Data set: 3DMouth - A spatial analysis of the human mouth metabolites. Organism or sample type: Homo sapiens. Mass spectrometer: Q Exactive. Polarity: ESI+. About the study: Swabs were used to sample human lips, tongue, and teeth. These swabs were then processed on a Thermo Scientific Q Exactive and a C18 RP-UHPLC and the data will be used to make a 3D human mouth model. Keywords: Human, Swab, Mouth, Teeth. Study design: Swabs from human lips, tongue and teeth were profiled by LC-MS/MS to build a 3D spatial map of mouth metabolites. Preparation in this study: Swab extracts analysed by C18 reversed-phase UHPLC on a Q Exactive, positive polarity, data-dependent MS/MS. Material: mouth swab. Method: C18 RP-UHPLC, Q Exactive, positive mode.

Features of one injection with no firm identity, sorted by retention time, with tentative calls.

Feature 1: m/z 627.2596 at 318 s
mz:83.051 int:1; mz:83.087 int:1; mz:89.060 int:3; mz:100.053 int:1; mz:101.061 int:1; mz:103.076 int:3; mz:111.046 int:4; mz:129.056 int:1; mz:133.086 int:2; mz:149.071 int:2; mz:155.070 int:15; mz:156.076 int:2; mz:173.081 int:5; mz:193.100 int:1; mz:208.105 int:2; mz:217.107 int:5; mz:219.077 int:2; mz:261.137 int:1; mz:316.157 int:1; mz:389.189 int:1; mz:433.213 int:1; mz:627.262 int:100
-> Ion formula probably C28H44NaO14+. Another ion of the same compound would help confirm this.

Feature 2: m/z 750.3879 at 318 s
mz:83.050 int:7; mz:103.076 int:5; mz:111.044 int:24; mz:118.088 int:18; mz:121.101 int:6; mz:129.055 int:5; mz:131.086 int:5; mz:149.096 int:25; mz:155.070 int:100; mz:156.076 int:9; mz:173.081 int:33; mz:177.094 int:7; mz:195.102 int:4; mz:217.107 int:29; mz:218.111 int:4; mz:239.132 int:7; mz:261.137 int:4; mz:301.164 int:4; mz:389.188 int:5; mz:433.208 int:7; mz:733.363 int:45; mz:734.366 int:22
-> Mass differences fit NH3 to 733.363. By mass alone: 118.088 C5H12NO2+. Formula candidates: C48H52N3O5+, score 0.11. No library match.

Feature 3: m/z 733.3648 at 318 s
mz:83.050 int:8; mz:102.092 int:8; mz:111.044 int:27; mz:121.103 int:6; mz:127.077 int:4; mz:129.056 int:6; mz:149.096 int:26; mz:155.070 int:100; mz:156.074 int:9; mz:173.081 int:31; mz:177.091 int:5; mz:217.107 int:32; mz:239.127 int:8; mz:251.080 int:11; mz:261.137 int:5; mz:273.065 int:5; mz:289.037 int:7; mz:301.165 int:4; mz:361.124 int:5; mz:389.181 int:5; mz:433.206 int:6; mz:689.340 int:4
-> By mass alone: 121.103 C9H13+. No formula scored well. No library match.

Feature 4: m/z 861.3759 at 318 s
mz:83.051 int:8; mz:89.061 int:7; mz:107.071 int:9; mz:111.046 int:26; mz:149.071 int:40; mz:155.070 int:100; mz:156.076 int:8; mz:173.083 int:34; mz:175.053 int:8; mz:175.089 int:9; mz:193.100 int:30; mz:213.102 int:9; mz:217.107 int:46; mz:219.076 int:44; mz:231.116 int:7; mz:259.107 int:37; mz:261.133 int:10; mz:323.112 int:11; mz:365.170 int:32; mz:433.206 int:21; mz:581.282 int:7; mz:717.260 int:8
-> By mass alone: 89.061 C4H9O2+. No formula scored well. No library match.

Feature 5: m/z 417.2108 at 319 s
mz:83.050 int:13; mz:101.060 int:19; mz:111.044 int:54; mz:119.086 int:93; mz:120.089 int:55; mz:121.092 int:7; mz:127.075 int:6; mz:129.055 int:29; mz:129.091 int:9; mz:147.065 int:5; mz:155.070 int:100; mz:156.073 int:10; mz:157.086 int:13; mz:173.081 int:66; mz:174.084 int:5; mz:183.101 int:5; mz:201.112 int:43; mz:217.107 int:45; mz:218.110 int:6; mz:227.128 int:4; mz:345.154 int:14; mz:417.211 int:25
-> Ion formula probably C20H33O9+. A better scan would help confirm this.

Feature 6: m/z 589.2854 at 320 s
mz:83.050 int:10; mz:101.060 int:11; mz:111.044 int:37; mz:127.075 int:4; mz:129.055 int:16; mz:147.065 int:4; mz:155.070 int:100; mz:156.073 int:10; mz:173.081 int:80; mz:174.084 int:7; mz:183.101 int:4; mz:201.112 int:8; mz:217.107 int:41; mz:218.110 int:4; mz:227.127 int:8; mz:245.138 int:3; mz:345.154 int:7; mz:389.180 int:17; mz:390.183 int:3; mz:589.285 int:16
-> Ion formula probably C28H45O13+.

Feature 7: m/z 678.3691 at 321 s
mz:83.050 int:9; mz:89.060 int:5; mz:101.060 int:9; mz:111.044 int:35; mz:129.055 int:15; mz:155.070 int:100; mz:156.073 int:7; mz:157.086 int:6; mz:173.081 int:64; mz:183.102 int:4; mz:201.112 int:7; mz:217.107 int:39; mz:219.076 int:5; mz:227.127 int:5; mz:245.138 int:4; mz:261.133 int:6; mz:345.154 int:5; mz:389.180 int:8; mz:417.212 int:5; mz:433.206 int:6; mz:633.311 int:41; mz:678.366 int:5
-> Mass differences fit C2H7N to 633.311. Formula candidates: C32H56NO14+, score 0.20. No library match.

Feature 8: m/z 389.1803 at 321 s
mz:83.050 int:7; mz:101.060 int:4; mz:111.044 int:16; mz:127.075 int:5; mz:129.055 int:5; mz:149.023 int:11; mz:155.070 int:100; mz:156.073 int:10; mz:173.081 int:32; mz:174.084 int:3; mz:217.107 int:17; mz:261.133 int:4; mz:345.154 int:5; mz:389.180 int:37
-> Tentatively 1,4,7,14,17-pentaoxacyclotricosane-8,13,18,23-tetrone, O=C1CCCCC(=O)OCCOC(=O)CCCCC(=O)OCCOCCO1 (C18H28O9, [M+H]+).
Ranked candidates for C18H28O9 [M+H]+: 1,4,7,14,17-pentaoxacyclotricosane-8,13,18,23-tetrone, O=C1CCCCC(=O)OCCOC(=O)CCCCC(=O)OCCOCCO1 0.65; something else 0.35

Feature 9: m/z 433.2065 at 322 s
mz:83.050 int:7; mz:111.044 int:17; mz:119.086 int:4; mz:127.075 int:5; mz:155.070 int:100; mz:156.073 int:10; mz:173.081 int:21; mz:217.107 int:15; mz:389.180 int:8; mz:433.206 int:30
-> Tentatively 1,4,7,14,17,20-hexaoxacyclohexacosane-8,13,21,26-tetrone, O=C1CCCCC(=O)OCCOCCOC(=O)CCCCC(=O)OCCOCCO1 (C20H32O10, [M+H]+). Class: Carboxylic acids and derivatives.
Ranked candidates for C20H32O10 [M+H]+: 1,4,7,14,17,20-hexaoxacyclohexacosane-8,13,21,26-tetrone, O=C1CCCCC(=O)OCCOCCOC(=O)CCCCC(=O)OCCOCCO1 0.67; something else 0.33

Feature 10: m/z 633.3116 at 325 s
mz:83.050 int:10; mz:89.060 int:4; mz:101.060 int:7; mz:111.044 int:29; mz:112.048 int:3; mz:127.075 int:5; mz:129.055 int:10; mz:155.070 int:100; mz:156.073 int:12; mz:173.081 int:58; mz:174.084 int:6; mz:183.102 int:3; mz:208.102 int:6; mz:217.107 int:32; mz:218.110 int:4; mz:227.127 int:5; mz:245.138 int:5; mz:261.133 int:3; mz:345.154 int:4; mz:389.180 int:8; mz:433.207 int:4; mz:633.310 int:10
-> Ion formula probably C30H49O14+.

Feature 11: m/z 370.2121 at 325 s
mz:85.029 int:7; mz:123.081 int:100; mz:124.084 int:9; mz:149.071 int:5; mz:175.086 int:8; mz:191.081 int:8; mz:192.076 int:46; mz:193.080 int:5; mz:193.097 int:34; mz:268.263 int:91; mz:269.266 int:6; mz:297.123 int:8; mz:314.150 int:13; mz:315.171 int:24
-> Mass differences fit C4H8 to 314.150. Ion C21H28N3O3+, likely [M+H]+ of C21H27N3O3; structure open.

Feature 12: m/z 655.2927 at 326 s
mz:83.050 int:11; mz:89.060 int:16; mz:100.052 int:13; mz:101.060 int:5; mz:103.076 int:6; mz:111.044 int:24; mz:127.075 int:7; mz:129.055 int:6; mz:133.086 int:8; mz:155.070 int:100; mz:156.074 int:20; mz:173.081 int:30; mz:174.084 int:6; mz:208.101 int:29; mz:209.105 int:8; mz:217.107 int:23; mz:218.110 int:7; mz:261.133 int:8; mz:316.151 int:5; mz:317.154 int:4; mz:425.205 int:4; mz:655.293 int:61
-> Ion C30H48NaO14+, likely [M+Na]+ of C30H48O14; structure open. Another ion of the same compound would help confirm this.

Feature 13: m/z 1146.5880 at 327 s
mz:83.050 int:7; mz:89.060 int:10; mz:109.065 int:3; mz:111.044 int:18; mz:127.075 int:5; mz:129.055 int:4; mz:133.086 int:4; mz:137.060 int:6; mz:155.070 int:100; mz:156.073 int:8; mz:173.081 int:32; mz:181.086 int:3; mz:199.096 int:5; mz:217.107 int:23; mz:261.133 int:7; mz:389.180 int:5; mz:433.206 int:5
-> Ion C52H92NO26+, likely [2M+NH4]+ of C26H44O13; structure open. Another ion of the same compound would help confirm this.

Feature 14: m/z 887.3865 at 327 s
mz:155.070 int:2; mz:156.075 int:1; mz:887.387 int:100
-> Ion formula probably C40H64NaO20+. A better scan would help confirm this.

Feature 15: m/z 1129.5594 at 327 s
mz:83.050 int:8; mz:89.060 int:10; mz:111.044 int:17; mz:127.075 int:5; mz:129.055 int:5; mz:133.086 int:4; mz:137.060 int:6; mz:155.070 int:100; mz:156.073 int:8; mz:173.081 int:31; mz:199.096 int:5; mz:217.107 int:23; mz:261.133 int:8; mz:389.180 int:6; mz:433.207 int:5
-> Ion C52H89O26+, likely [2M+H]+ of C26H44O13; structure open. Class: Carboxylic acids and derivatives. Another ion of the same compound would help confirm this.
